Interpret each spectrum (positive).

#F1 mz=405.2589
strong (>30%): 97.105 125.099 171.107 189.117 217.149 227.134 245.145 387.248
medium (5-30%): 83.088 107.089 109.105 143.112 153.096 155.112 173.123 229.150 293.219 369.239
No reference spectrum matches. Formula: undetermined. Precursor loses H2O to 387.248, 2 H2O to 369.239. Elutes at 283 s.

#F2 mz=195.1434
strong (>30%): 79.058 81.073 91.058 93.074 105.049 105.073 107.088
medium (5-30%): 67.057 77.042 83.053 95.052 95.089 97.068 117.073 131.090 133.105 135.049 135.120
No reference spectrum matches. Formula: undetermined. Elutes at 281 s.

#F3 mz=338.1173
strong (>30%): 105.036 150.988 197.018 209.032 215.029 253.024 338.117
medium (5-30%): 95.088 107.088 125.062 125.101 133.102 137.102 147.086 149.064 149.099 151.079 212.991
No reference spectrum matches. Ranked ion formulas (unconfirmed): C16H18F2N3OS+ (87% of fragment height). The first would be C16H17F2N3OS as [M+H]+. Elutes at 275 s.

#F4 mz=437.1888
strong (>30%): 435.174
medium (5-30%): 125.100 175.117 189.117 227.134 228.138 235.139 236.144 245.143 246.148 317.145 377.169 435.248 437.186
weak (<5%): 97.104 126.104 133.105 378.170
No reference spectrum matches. Ranked ion formulas (unconfirmed): C25H29N2O3S+ (83% of fragment height). Precursor loses C2H4O2 to 377.169. Elutes at 288 s.

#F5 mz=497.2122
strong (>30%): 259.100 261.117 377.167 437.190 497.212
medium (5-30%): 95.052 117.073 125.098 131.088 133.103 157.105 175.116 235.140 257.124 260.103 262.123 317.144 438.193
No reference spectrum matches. Ranked ion formulas (unconfirmed): C27H33N2O5S+ (88% of fragment height). Precursor loses C2H4O2 to 437.190. Elutes at 288 s.

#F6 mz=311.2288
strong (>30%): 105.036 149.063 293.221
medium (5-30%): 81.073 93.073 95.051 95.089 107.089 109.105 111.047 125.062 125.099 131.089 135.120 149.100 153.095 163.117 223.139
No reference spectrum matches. Formula: undetermined. Small ions: 95.051 C6H7O+. Elutes at 296 s.

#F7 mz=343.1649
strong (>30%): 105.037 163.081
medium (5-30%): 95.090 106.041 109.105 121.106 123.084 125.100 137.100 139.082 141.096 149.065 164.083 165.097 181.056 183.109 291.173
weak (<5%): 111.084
Best ion formula, uncertain: C19H23N2O4+. Some main peaks are unassigned, so the spectrum may be mixed. Elutes at 256 s.

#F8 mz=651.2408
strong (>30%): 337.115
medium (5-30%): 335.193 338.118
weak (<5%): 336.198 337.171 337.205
Best ion formula, uncertain: C34H36N4NaO8+. Elutes at 255 s.

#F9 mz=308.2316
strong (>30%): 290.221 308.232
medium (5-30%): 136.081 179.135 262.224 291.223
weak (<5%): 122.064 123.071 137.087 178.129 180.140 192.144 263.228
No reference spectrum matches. Ranked ion formulas (unconfirmed): C17H30N3O2+ (29% of fragment height). Precursor loses H2O to 290.221, CH2O2 to 262.224. Elutes at 255 s.

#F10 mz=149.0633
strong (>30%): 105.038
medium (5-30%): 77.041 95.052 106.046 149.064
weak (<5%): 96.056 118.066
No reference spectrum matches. Ranked ion formulas (unconfirmed): C6H13O2S+ (77% of fragment height). Elutes at 309 s.

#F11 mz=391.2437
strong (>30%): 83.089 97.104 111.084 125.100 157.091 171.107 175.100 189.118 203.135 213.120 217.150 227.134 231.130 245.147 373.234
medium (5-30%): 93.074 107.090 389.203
Best ion formula, uncertain: C21H36NaO5+. Another ion of the same compound would help confirm this. Some main peaks are unassigned, so the spectrum may be mixed. Elutes at 266 s.

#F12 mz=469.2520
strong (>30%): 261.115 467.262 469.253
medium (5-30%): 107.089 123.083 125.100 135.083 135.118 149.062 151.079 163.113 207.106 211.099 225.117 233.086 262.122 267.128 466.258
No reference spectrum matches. Formula: undetermined. Small ions: 135.118 C10H15+. Elutes at 304 s.

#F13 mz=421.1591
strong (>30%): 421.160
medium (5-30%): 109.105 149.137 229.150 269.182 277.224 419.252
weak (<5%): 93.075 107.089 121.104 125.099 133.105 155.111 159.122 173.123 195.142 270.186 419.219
Best ion formula, uncertain: C23H26NaO6+. Another ion of the same compound would help confirm this. Elutes at 270 s.

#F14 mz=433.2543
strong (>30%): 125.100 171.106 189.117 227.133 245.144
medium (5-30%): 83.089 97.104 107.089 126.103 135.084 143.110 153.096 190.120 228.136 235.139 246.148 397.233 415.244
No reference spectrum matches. Formula: undetermined. Precursor loses H2O to 415.244, 2 H2O to 397.233. Elutes at 289 s.

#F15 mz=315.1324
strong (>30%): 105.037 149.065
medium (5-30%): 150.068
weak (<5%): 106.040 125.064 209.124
Best ion formula, uncertain: C17H19N2O4+. This scan alone may not settle the call. Some main peaks are unassigned, so the spectrum may be mixed. Elutes at 256 s.

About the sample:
Organism: Homo sapiens
Mass spectrometer: maXis
Preparation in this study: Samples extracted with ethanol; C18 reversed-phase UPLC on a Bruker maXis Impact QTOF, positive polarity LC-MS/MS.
This injection: clinical group: healthy late preterm infant; material: oral cavity swab; method: C18 RP-UPLC maXis Impact positive mode
